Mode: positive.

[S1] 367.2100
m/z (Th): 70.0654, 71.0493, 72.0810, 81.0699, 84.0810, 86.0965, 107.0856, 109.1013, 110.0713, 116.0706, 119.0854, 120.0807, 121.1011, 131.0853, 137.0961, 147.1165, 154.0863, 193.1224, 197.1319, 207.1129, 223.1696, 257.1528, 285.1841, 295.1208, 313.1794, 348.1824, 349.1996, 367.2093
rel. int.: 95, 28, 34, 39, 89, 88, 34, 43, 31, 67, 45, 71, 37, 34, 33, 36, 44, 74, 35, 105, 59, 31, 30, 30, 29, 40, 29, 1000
Precursor loses H2O to 349.1996, 3 H2O to 313.1794. Small ions: 147.1165 C11H15+, 131.0853 C10H11+, 120.0807 C8H10N+, 119.0854 C9H11+, 116.0706 C5H10NO2+, 109.1013 C8H13+, 107.0856 C8H11+, 86.0965 C5H12N+, 84.0810 C5H10N+, 81.0699 C6H9+, 72.0810 C4H10N+, 71.0493 C4H7O+, 70.0654 C4H8N+. Possible markers: 120.0807 (phenylalanine immonium), 86.0965 (leucine or isoleucine immonium), 84.0810 (lysine or pipecolate immonium). Observed at 2.5 min.

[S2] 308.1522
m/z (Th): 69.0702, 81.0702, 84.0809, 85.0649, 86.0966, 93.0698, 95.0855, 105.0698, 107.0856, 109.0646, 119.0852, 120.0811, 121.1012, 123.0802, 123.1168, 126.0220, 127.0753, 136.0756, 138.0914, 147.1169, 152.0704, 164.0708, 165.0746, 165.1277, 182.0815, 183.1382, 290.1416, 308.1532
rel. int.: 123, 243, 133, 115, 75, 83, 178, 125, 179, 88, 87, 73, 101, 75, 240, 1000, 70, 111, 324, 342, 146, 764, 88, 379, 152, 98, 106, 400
Ion C13H26NO5S+, likely [M+H]+ of C13H25NO5S; structure open. (p = 0.83). Observed at 2.5 min.
Peaks: 69.0702 = C5H9+ | 81.0702 = C6H9+ | 84.0809 = C5H10N+ | 85.0649 = C5H9O+ | 86.0966 = C5H12N+ | 93.0698 = C7H9+ | 95.0855 = C7H11+ | 105.0698 = C8H9+ | 107.0856 = C8H11+ | 109.0646 = C7H9O+ loss of C6H17NO4S | 119.0852 = C9H11+ loss of C4H15NO5S | 120.0811 = C8H10N+ loss of C5H16O5S | 123.0802 = C8H11O+ loss of C5H15NO4S | 123.1168 = C9H15+ loss of C4H11NO5S | 126.0220 = C2H8NO3S+ loss of C11H18O2 | 127.0753 = C7H11O2+ loss of C6H15NO3S | 136.0756 = C8H10NO+ loss of C5H16O4S | 138.0914 = C8H12NO+ loss of C5H14O4S | 147.1169 = C11H15+ loss of C2H11NO5S | 152.0704 = C8H10NO2+ loss of C5H16O3S | 164.0708 = C9H10NO2+ loss of C4H16O3S | 165.1277 = C11H17O+ loss of C2H9NO4S | 183.1382 = C11H19O2+ loss of C2H7NO3S | 290.1416 = C13H24NO4S+ loss of H2O | 308.1532 = C13H26NO5S+ (precursor)

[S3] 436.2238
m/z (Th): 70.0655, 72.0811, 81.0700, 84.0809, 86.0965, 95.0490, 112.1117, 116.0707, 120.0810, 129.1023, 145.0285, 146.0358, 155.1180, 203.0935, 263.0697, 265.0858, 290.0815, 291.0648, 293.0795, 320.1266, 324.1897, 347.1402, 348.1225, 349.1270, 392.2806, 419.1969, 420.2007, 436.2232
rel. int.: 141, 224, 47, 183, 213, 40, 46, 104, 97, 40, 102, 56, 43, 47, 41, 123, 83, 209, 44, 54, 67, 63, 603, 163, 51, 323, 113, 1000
Ion C25H30N3O4+, likely [M+H]+ of C25H29N3O4; structure open. (p = 0.89). Observed at 2.5 min.
Chance of each structure for C25H29N3O4 [M+H]+: Cadabicine, O=C1C=Cc2ccc(O)c(c2)Oc2ccc(cc2)C=CC(=O)NCCCNCCCCN1, p=0.22 | O=C1C=Cc2ccc(cc2)Oc2cc(ccc2O)C=CC(=O)NCCCNCCCCN1 (in silico), p=0.06 | other, p=0.72
Peaks: 70.0655 = C4H8N+ | 72.0811 = C4H10N+ | 81.0700 = C6H9+ | 84.0809 = C5H10N+ | 86.0965 = C5H12N+ | 95.0490 = C6H7O+ | 112.1117 = C7H14N+ | 116.0707 = C5H10NO2+ | 120.0810 = C8H10N+ | 129.1023 = C6H13N2O+ | 145.0285 = C9H5O2+ | 155.1180 = C8H15N2O+ | 263.0697 = C17H11O3+ loss of C8H19N3O | 265.0858 = C17H13O3+ loss of C8H17N3O | 290.0815 = C18H12NO3+ loss of C7H18N2O | 291.0648 = C18H11O4+ loss of C7H19N3 | 320.1266 = C20H18NO3+ loss of C5H12N2O | 347.1402 = C21H19N2O3+ loss of C4H11NO | 348.1225 = C21H18NO4+ loss of C4H12N2 | 419.1969 = C25H27N2O4+ loss of NH3 | 436.2232 = C25H30N3O4+ (precursor)

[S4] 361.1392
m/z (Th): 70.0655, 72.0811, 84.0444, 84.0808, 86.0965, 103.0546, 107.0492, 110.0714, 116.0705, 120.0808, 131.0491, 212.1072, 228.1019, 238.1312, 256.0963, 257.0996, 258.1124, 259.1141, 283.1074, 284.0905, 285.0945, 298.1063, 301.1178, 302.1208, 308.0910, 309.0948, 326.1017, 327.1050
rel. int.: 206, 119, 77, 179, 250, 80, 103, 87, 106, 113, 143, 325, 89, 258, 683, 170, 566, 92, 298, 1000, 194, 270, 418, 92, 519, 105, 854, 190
Ion formula probably C18H21N2O6+. The call may need more than this one scan. (p = 0.57). Observed at 2.4 min.
Peaks: 70.0655 = C4H8N+ | 72.0811 = C4H10N+ | 84.0444 = C4H6NO+ | 84.0808 = C5H10N+ | 86.0965 = C5H12N+ | 103.0546 = C8H7+ | 107.0492 = C7H7O+ | 116.0705 = C5H10NO2+ | 120.0808 = C8H10N+ | 131.0491 = C9H7O+ | 212.1072 = C14H14NO+ loss of C4H7NO5 | 228.1019 = C14H14NO2+ loss of C4H7NO4 | 238.1312 = C12H18N2O3+• | 256.0963 = C15H14NO3+ loss of C3H7NO3 | 258.1124 = C15H16NO3+ loss of C3H5NO3 | 283.1074 = C16H15N2O3+ loss of C2H6O3 | 284.0905 = C16H14NO4+ loss of C2H7NO2 | 298.1063 = C17H16NO4+ loss of CH5NO2 | 301.1178 = C16H17N2O4+ loss of C2H4O2 | 308.0910 = C18H14NO4+ loss of 2 H2O + NH3 | 326.1017 = C18H16NO5+ loss of H2O + NH3

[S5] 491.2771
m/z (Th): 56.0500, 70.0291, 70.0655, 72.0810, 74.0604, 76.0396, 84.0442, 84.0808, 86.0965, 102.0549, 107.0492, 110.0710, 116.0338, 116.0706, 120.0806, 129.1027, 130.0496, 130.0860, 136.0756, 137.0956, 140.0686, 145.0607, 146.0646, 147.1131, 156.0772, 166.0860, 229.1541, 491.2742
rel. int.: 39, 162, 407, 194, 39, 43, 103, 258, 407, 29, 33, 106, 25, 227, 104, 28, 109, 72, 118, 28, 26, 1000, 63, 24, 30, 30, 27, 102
Small ions: 145.0607 C5H9N2O3+, 130.0496 C5H8NO3+, 120.0806 C8H10N+, 116.0706 C5H10NO2+, 110.0710 C5H8N3+, 86.0965 C5H12N+, 84.0808 C5H10N+, 84.0442 C4H6NO+, 72.0810 C4H10N+, 70.0655 C4H8N+, 70.0291 C3H4NO+. Possible markers: 86.0965 (leucine or isoleucine immonium), 84.0808 (lysine or pipecolate immonium), 70.0655 (proline immonium). Observed at 2.5 min.

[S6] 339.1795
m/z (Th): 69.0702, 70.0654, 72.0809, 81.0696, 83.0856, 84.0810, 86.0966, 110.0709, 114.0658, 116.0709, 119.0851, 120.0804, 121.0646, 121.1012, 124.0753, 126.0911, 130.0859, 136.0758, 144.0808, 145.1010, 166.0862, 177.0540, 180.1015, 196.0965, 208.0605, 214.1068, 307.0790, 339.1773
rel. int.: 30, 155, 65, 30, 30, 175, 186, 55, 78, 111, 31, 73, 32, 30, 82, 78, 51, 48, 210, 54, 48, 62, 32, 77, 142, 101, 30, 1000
Small ions: 145.1010 C11H13+, 144.0808 C10H10N+, 136.0758 C8H10NO+, 120.0804 C8H10N+, 119.0851 C9H11+, 116.0709 C5H10NO2+, 114.0658 C4H8N3O+, 110.0709 C5H8N3+, 86.0966 C5H12N+, 84.0810 C5H10N+, 83.0856 C6H11+, 81.0696 C6H9+, 72.0809 C4H10N+, 70.0654 C4H8N+, 69.0702 C5H9+. Possible markers: 136.0758 (tyrosine immonium), 120.0804 (phenylalanine immonium), 110.0709 (histidine immonium). Candidate ion formulas, none certain: C12H28N4O5P+ (100% of fragment height). Observed at 2.5 min.

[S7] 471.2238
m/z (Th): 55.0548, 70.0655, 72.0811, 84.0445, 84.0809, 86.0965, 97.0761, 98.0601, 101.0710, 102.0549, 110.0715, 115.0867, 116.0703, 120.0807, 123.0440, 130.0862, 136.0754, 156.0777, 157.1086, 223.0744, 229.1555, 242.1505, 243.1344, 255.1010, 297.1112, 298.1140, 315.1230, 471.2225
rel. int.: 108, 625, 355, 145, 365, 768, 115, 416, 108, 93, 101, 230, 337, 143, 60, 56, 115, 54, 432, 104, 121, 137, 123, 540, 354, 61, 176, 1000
Small ions: 120.0807 C8H10N+, 116.0703 C5H10NO2+, 115.0867 C5H11N2O+, 102.0549 C4H8NO2+, 101.0710 C4H9N2O+, 97.0761 C5H9N2+, 86.0965 C5H12N+, 84.0809 C5H10N+, 84.0445 C4H6NO+, 72.0811 C4H10N+, 70.0655 C4H8N+, 55.0548 C4H7+. Possible markers: 120.0807 (phenylalanine immonium), 86.0965 (leucine or isoleucine immonium), 84.0809 (lysine or pipecolate immonium). Candidate ion formulas, none certain: C24H31N4O6+ (100% of fragment height). Observed at 2.5 min.

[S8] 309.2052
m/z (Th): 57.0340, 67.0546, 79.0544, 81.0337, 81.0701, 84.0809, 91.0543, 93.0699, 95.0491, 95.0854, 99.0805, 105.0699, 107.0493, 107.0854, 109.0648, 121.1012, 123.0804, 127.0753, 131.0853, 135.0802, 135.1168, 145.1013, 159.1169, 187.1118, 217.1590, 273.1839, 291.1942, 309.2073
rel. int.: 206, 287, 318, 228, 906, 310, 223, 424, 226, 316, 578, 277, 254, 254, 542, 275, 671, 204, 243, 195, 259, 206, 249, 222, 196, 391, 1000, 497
Precursor loses H2O to 291.1942, 2 H2O to 273.1839. Small ions: 159.1169 C12H15+, 145.1013 C11H13+, 135.1168 C10H15+, 131.0853 C10H11+, 107.0854 C8H11+, 107.0493 C7H7O+, 105.0699 C8H9+, 95.0854 C7H11+, 93.0699 C7H9+, 91.0543 C7H7+, 84.0809 C5H10N+, 81.0701 C6H9+, 81.0337 C5H5O+, 79.0544 C6H7+, 67.0546 C5H7+, 57.0340 C3H5O+. Possible markers: 91.0543 (benzyl or tropylium), 84.0809 (lysine or pipecolate immonium). Observed at 2.5 min.

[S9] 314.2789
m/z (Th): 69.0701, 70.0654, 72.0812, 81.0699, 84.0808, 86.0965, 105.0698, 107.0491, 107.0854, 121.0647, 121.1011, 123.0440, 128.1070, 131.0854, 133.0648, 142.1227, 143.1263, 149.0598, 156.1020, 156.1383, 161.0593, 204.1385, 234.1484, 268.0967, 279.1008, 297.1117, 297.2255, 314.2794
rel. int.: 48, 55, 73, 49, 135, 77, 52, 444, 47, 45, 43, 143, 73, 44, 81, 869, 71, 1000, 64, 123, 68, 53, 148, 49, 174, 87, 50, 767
Small ions: 156.1020 C8H14NO2+, 105.0698 C8H9+, 86.0965 C5H12N+, 84.0808 C5H10N+, 72.0812 C4H10N+, 70.0654 C4H8N+. Observed at 2.5 min.

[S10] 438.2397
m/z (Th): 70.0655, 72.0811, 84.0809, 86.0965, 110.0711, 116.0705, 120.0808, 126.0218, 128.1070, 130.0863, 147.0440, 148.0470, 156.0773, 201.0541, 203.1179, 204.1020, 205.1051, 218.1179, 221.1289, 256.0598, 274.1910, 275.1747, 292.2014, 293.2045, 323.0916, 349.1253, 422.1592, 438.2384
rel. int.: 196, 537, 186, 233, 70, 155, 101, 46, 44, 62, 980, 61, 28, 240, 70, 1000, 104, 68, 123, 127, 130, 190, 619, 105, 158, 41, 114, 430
[M+H]+ of C25H31N3O4; probably Dicoumaroyl Spermidine, O=C(C=Cc1ccc(O)cc1)NCCCCNCCCNC(=O)C=Cc1ccc(O)cc1 or a near isomer. (p = 0.80). Observed at 2.5 min.
Chance of each structure for C25H31N3O4 [M+H]+: Dicoumaroyl Spermidine, O=C(C=Cc1ccc(O)cc1)NCCCCNCCCNC(=O)C=Cc1ccc(O)cc1, p=0.41 | O=C1CC(c2ccc(O)cc2)NCCCN(C(=O)C=Cc2ccc(O)cc2)CCCCN1, p=0.10 | other, p=0.49
Peaks: 70.0655 = C4H8N+ | 72.0811 = C4H10N+ | 84.0809 = C5H10N+ | 86.0965 = C5H12N+ | 110.0711 = C5H8N3+ | 116.0705 = C5H10NO2+ | 120.0808 = C8H10N+ | 128.1070 = C7H14NO+ | 130.0863 = C6H12NO2+ | 147.0440 = C9H7O2+ | 201.0541 = C12H9O3+ | 203.1179 = C12H15N2O+ | 204.1020 = C12H14NO2+ | 218.1179 = C13H16NO2+ | 221.1289 = C12H17N2O2+ | 256.0598 = C14H10NO4+ loss of C11H22N2 | 274.1910 = C16H24N3O+ loss of C9H8O3 | 275.1747 = C16H23N2O2+ loss of C9H9NO2 | 292.2014 = C16H26N3O2+ loss of C9H6O2 | 438.2384 = C25H32N3O4+ (precursor)

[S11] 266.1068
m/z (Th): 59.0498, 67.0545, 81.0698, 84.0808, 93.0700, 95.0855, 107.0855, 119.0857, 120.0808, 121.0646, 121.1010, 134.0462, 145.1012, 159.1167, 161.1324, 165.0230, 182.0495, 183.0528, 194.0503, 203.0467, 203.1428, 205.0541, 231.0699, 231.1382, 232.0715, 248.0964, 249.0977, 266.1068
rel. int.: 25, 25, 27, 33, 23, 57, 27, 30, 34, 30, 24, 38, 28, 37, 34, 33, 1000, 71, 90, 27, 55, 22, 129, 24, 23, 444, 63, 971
[M+H]+ of C11H15N5OS, probably CSc1nc(NCC=C(C)CO)c2[nH]cnc2n1. Class: Imidazopyrimidines. (p = 0.71). Observed at 2.5 min.
Chance of each structure for C11H15N5OS [M+H]+: CSc1nc(NCC=C(C)CO)c2[nH]cnc2n1, p=0.71 | other, p=0.29
Peaks: 95.0855 = C7H11+ loss of C4H5N5OS | 182.0495 = C6H8N5S+ (*Nc1nc(SC)nc2nc[nH]c12) | 194.0503 = C7H8N5S+ (*CNc1nc(SC)nc2nc[nH]c12) | 231.0699 = C11H11N4S+ loss of H2O + NH3 | 248.0964 = C11H14N5S+ loss of H2O | 266.1068 = C11H16N5OS+ (precursor)

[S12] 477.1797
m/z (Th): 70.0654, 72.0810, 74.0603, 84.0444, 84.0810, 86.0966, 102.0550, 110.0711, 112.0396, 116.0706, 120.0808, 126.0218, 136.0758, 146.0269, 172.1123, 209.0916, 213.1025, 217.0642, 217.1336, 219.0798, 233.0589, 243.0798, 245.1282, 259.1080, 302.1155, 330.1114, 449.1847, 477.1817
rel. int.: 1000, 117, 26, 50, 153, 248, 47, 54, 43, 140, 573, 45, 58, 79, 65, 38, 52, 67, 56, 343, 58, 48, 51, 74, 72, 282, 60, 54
Small ions: 172.1123 C12H14N+, 120.0808 C8H10N+, 116.0706 C5H10NO2+, 86.0966 C5H12N+, 84.0810 C5H10N+, 72.0810 C4H10N+, 70.0654 C4H8N+. Possible markers: 120.0808 (phenylalanine immonium), 86.0966 (leucine or isoleucine immonium), 84.0810 (lysine or pipecolate immonium). Observed at 2.5 min.

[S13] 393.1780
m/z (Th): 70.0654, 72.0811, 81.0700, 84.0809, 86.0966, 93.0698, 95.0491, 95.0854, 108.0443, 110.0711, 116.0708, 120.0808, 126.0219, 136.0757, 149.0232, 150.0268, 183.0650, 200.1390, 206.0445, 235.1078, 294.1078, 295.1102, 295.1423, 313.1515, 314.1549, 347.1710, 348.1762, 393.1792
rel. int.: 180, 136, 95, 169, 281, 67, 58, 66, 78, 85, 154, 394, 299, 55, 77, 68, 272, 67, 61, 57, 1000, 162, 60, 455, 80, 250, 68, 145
Ion formula probably C18H25N4O6+. (p = 0.78). Observed at 2.5 min.
Peaks: 70.0654 = C4H8N+ | 72.0811 = C4H10N+ | 81.0700 = C6H9+ | 84.0809 = C5H10N+ | 86.0966 = C5H12N+ | 93.0698 = C7H9+ | 95.0491 = C6H7O+ | 95.0854 = C7H11+ | 108.0443 = C6H6NO+ | 110.0711 = C5H8N3+ | 116.0708 = C5H10NO2+ | 120.0808 = C8H10N+ | 136.0757 = C8H10NO+ | 149.0232 = C8H5O3+ | 183.0650 = C9H11O4+ | 200.1390 = C9H18N3O2+ loss of C9H7NO4 | 206.0445 = C10H8NO4+ loss of C8H17N3O2 | 235.1078 = C12H15N2O3+ loss of C6H10N2O3 | 294.1078 = C13H16N3O5+ loss of C5H9NO | 313.1515 = C13H21N4O5+ loss of C5H4O | 347.1710 = C17H23N4O4+ loss of CH2O2 | 393.1792 = C18H25N4O6+ (precursor)

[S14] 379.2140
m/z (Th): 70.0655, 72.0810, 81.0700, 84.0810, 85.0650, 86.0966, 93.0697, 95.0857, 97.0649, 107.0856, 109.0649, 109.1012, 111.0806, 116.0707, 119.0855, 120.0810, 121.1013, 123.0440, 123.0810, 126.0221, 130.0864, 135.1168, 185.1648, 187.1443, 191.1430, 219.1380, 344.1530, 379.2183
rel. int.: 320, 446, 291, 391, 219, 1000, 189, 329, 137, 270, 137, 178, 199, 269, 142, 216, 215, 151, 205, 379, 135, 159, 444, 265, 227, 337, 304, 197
Small ions: 135.1168 C10H15+, 130.0864 C6H12NO2+, 123.0810 C8H11O+, 120.0810 C8H10N+, 119.0855 C9H11+, 116.0707 C5H10NO2+, 111.0806 C7H11O+, 109.1012 C8H13+, 107.0856 C8H11+, 97.0649 C6H9O+, 95.0857 C7H11+, 93.0697 C7H9+, 86.0966 C5H12N+, 85.0650 C5H9O+, 84.0810 C5H10N+, 81.0700 C6H9+, 72.0810 C4H10N+, 70.0655 C4H8N+. Possible markers: 120.0810 (phenylalanine immonium), 86.0966 (leucine or isoleucine immonium), 84.0810 (lysine or pipecolate immonium). Observed at 2.5 min.

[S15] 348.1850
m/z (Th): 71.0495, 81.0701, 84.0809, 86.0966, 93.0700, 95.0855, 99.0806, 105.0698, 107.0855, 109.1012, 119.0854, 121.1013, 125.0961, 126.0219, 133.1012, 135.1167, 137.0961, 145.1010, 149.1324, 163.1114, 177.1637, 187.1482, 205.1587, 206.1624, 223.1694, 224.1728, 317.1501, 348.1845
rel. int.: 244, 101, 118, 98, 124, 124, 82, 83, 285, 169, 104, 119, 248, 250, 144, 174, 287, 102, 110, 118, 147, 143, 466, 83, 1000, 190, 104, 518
Ion C16H30NO5S+, likely [M+H]+ of C16H29NO5S; structure open. (p = 0.76). Observed at 2.4 min.
Peaks: 71.0495 = C4H7O+ | 81.0701 = C6H9+ | 84.0809 = C5H10N+ | 86.0966 = C5H12N+ | 93.0700 = C7H9+ | 95.0855 = C7H11+ | 99.0806 = C6H11O+ | 105.0698 = C8H9+ | 107.0855 = C8H11+ | 109.1012 = C8H13+ | 119.0854 = C9H11+ | 125.0961 = C8H13O+ | 126.0219 = C2H8NO3S+ | 135.1167 = C10H15+ | 137.0961 = C9H13O+ | 145.1010 = C11H13+ | 149.1324 = C11H17+ loss of C5H13NO5S | 163.1114 = C11H15O+ loss of C5H15NO4S | 177.1637 = C13H21+ loss of C3H9NO5S | 187.1482 = C14H19+ loss of C2H11NO5S | 205.1587 = C14H21O+ loss of C2H9NO4S | 223.1694 = C14H23O2+ loss of C2H7NO3S | 348.1845 = C16H30NO5S+ (precursor)

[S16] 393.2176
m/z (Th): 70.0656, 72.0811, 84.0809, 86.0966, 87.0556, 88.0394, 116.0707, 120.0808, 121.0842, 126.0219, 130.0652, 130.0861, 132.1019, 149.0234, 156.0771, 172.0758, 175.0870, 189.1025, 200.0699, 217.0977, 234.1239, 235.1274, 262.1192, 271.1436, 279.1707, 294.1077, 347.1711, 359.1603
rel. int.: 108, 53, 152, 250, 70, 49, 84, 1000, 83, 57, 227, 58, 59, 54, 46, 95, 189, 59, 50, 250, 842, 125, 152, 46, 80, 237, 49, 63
Small ions: 130.0652 C9H8N+, 120.0808 C8H10N+, 116.0707 C5H10NO2+, 87.0556 C3H7N2O+, 86.0966 C5H12N+, 84.0809 C5H10N+, 72.0811 C4H10N+, 70.0656 C4H8N+. Possible markers: 130.0652 (indole methylene), 120.0808 (phenylalanine immonium), 86.0966 (leucine or isoleucine immonium). Candidate ion formulas, none certain: C24H29N2O3+ (78% of fragment height). Observed at 2.5 min.

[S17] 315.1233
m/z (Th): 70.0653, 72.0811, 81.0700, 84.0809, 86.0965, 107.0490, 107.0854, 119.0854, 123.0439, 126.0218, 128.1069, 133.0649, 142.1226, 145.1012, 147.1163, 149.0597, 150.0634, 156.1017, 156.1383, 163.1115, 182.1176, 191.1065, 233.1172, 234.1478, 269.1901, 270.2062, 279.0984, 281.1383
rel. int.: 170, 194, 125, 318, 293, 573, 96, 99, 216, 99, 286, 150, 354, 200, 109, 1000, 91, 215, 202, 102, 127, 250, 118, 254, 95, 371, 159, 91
Small ions: 147.1163 C11H15+, 145.1012 C11H13+, 119.0854 C9H11+, 107.0854 C8H11+, 86.0965 C5H12N+, 84.0809 C5H10N+, 81.0700 C6H9+, 72.0811 C4H10N+, 70.0653 C4H8N+. Possible markers: 86.0965 (leucine or isoleucine immonium), 84.0809 (lysine or pipecolate immonium), 70.0653 (proline immonium). Observed at 2.5 min.

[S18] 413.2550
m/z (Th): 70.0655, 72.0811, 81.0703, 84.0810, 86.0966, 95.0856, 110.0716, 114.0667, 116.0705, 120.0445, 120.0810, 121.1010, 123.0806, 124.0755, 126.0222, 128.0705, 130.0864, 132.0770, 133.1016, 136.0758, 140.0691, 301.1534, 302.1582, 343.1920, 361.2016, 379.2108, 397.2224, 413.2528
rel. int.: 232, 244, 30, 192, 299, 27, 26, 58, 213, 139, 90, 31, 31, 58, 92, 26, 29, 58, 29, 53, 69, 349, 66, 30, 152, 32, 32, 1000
Small ions: 130.0864 C6H12NO2+, 123.0806 C8H11O+, 120.0810 C8H10N+, 116.0705 C5H10NO2+, 95.0856 C7H11+, 86.0966 C5H12N+, 84.0810 C5H10N+, 81.0703 C6H9+, 72.0811 C4H10N+, 70.0655 C4H8N+. Possible markers: 120.0810 (phenylalanine immonium), 86.0966 (leucine or isoleucine immonium), 84.0810 (lysine or pipecolate immonium). Candidate ion formulas, none certain: C23H33N4O3+ (91% of fragment height). Observed at 2.5 min.

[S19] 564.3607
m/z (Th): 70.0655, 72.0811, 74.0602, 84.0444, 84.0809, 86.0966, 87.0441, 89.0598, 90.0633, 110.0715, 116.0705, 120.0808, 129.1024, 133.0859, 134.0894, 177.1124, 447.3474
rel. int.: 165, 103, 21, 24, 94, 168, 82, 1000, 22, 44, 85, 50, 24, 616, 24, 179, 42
[M+NH4]+ of C24H50O13, probably dodecaethylene glycol, OCCOCCOCCOCCOCCOCCOCCOCCOCCOCCOCCOCCO. Class: Organooxygen compounds. (p = 0.75). Observed at 2.5 min.
Chance of each structure for C24H50O13 [M+NH4]+: dodecaethylene glycol, OCCOCCOCCOCCOCCOCCOCCOCCOCCOCCOCCOCCO, p=0.75 | other, p=0.25
Peaks: 87.0441 = C4H7O2+ | 89.0598 = C4H9O2+ (*CCOCCO) | 177.1124 = C8H17O4+ (*CCOCCOCCOCCO)

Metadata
Species: Mus musculus
Mass spectrometer: Q Exactive
Preparation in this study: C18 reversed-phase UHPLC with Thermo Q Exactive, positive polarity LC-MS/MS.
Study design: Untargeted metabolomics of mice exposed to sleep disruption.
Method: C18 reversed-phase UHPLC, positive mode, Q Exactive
Treatment: sleep disruption (group not specified)
Strain: C57BL/6N
Data set: ONR MouseStudy
